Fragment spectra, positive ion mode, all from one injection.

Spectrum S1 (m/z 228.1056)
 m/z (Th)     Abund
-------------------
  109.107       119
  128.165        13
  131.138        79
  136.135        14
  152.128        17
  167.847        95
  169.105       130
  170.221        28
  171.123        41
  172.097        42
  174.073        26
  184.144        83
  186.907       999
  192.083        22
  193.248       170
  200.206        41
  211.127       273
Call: Tentative composition C11H18NO2S+. This scan alone may not settle the call. Much of the strong signal is not assigned to this ion. Observed at 31.1 min.

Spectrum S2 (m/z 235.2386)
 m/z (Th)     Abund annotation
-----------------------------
  104.015        15
  108.017        15
  118.123       999 C6H16NO+
  132.115        15
  132.139        73 C7H18NO+
  134.894        15
  137.966        16
  146.925        17
  184.010        16
  210.044        17
Call: Tentative composition C12H31N2O2+. This scan alone may not settle the call. Observed at 31.7 min.

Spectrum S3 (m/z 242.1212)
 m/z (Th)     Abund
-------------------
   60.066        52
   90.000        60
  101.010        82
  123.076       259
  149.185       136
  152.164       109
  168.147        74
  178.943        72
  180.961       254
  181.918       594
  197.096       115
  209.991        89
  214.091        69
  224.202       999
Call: Tentative composition C12H20NO2S+. This scan alone may not settle the call. Much of the strong signal is not assigned to this ion. Observed at 32.5 min.

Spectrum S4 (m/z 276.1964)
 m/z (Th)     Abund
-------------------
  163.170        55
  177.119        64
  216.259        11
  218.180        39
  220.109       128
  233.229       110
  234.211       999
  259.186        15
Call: Tentative composition C17H26NO2+. Much of the strong signal is not assigned to this ion. Observed at 33.0 min.

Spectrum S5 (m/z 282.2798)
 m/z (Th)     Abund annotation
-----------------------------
   95.086        54  C7H11+
   97.101        93  C7H13+
  100.076        40 C5H10NO+
  109.101        53  C8H13+
  111.081        38 C7H11O+
  111.117        70  C8H15+
  114.092        76 C6H12NO+
  121.101        43  C9H13+
  123.117        31  C9H15+
  128.107        62 C7H14NO+
  135.117        66 C10H15+
  139.112        33 C9H15O+
  142.123        47 C8H16NO+
  149.133        62 C11H17+
  163.148        40
  247.243       204 C18H31+ (H2O + NH3 lost)
  265.253       210 C18H33O+ (NH3 lost)
  282.280       999 C18H36NO+ (precursor)
Call: Tentatively the lipid FA 18:1 amide (C18H35NO, [M+H]+). Observed at 31.2 min.

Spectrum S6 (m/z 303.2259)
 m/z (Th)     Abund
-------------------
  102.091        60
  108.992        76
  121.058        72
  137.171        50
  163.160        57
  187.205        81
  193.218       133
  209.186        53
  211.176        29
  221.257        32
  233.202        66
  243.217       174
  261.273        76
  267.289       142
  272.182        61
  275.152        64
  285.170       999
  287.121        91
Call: Tentative composition C13H32N2NaO4+. This ion alone may not settle the call. Much of the strong signal is not assigned to this ion. Observed at 32.5 min.

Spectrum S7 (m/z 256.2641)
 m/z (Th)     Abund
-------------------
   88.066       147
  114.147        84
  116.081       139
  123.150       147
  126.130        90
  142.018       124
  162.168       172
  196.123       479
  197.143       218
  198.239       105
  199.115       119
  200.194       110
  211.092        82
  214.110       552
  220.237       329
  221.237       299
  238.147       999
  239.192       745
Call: Tentative composition C16H34NO+. This scan alone may not settle the call. Much of the strong signal is not assigned to this ion. Observed at 31.2 min.

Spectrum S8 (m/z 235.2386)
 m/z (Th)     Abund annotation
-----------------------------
  118.123       999 C6H16NO+
  119.858        12
  120.019        11
  127.960        11
  132.139        63 C7H18NO+
  232.005        13
Call: Tentative composition C12H31N2O2+. Observed at 32.8 min.

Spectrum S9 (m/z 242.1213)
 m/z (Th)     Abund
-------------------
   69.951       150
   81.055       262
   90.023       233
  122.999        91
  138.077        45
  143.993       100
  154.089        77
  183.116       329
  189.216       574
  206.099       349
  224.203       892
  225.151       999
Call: Tentative composition C12H20NO2S+. This scan alone may not settle the call. Much of the strong signal is not assigned to this ion. Observed at 31.6 min.

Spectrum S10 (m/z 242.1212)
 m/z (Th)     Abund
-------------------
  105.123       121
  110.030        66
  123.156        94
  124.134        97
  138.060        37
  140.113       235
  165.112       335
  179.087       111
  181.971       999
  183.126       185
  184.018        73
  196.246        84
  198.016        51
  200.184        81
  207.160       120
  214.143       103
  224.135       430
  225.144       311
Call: Tentative composition C12H20NO2S+. This scan alone may not settle the call. Much of the strong signal is not assigned to this ion. Observed at 32.9 min.

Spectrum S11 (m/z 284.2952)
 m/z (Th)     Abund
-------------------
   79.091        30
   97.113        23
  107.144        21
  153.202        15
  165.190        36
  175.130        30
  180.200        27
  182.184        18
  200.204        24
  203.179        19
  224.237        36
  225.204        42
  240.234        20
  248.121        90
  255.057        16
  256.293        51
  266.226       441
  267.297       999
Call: Tentative composition C18H38NO+. Much of the strong signal is not assigned to this ion. Observed at 32.3 min.

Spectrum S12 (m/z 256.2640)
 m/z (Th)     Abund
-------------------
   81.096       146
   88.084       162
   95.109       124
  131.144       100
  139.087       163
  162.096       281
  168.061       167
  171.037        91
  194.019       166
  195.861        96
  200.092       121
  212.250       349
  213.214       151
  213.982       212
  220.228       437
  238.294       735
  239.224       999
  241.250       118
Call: Tentative composition C16H34NO+. Much of the strong signal is not assigned to this ion. Observed at 31.6 min.

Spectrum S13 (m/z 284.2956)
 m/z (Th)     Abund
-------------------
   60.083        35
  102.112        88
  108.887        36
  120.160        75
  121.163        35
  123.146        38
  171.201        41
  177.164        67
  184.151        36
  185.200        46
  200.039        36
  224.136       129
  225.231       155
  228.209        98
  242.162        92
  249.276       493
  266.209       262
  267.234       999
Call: Tentative composition C18H38NO+. Much of the strong signal is not assigned to this ion. Observed at 31.4 min.

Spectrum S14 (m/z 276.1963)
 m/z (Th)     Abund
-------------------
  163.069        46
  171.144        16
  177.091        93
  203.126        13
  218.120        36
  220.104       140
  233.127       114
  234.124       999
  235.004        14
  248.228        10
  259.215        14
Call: Tentative composition C17H26NO2+. This scan alone may not settle the call. Much of the strong signal is not assigned to this ion. Observed at 31.0 min.

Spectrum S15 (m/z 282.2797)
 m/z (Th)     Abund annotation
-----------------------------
   95.086        56  C7H11+
   97.101        90  C7H13+
  100.076        43 C5H10NO+
  109.101        46  C8H13+
  111.081        33 C7H11O+
  111.117        72  C8H15+
  114.092        72 C6H12NO+
  121.101        35  C9H13+
  125.096        37 C8H13O+
  128.107        68 C7H14NO+
  135.117        63 C10H15+
  139.112        34 C9H15O+
  142.123        33 C8H16NO+
  149.133        59 C11H17+
  156.139        44 C9H18NO+
  247.243       228 C18H31+ (H2O + NH3 lost)
  265.253       233 C18H33O+ (NH3 lost)
  282.280       999 C18H36NO+ (precursor)
Call: Tentatively the lipid FA 18:1 amide (C18H35NO, [M+H]+). Observed at 30.9 min.

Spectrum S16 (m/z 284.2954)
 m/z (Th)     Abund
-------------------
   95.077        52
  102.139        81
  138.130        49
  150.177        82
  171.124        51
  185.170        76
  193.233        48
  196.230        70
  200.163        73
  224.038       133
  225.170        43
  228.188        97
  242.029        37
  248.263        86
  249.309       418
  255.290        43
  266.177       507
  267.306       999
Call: Tentative composition C18H38NO+. Much of the strong signal is not assigned to this ion. Observed at 31.8 min.

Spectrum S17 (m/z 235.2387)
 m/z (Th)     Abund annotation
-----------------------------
  118.123       999 C6H16NO+
  132.139        83 C7H18NO+
  153.100        16
  178.907        22
  190.013        16
Call: Tentative composition C12H31N2O2+. Observed at 32.3 min.

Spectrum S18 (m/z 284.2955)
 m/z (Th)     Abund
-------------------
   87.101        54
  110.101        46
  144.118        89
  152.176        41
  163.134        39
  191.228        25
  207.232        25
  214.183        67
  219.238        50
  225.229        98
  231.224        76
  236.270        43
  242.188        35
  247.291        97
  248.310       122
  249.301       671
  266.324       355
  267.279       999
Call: Tentative composition C18H38NO+. Much of the strong signal is not assigned to this ion. Observed at 31.1 min.

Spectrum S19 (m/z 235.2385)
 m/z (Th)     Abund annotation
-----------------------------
  104.952        13
  118.123       999 C6H16NO+
  120.998        13
  132.139        73 C7H18NO+
  157.053        15
  231.134        14
Call: Tentative composition C12H31N2O2+. Observed at 31.0 min.

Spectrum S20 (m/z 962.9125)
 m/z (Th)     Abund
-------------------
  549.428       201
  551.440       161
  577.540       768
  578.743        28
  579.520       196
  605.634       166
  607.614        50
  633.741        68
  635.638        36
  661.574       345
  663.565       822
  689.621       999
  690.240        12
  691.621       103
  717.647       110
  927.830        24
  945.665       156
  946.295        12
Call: Tentative composition C61H120NO6+. Much of the strong signal is not assigned to this ion. Observed at 31.1 min.

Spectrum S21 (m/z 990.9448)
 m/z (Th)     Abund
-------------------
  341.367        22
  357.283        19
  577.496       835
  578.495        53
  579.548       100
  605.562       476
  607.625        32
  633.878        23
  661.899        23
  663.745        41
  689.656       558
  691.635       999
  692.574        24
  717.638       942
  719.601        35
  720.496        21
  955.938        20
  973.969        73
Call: Tentative composition C63H124NO6+. Much of the strong signal is not assigned to this ion. Observed at 32.0 min.

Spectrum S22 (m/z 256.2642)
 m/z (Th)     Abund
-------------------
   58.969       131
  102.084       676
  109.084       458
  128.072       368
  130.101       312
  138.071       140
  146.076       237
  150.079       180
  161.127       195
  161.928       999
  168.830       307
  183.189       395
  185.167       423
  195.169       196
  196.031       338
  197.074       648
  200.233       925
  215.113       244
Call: Tentative composition C16H34NO+. This scan alone may not settle the call. Much of the strong signal is not assigned to this ion. Observed at 31.9 min.

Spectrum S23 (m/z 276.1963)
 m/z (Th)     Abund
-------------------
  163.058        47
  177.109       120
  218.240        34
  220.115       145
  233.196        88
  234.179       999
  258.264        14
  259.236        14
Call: The ion is C17H26NO2+. This scan alone may not settle the call. Much of the strong signal is not assigned to this ion. Observed at 32.5 min.

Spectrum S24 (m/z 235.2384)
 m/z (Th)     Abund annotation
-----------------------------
   93.997        10
   99.868        10
  118.123       999 C6H16NO+
  132.138        64 C7H18NO+
  176.810        11
  187.209        13
  225.823        11
Call: Tentative composition C12H31N2O2+. Observed at 31.4 min.

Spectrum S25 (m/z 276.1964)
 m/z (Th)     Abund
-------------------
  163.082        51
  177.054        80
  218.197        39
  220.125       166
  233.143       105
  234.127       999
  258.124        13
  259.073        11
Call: The ion is C17H26NO2+. This scan alone may not settle the call. Much of the strong signal is not assigned to this ion. Observed at 30.7 min.

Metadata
Organism or sample type: Homo sapiens
MS platform: LTQ Orbitrap Velos
Preparation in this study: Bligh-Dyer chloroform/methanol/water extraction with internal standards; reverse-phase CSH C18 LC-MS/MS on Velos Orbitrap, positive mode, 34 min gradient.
Sample metadata: strain: HEK293T-ACE2; material: cells; treatment: mock infection
Data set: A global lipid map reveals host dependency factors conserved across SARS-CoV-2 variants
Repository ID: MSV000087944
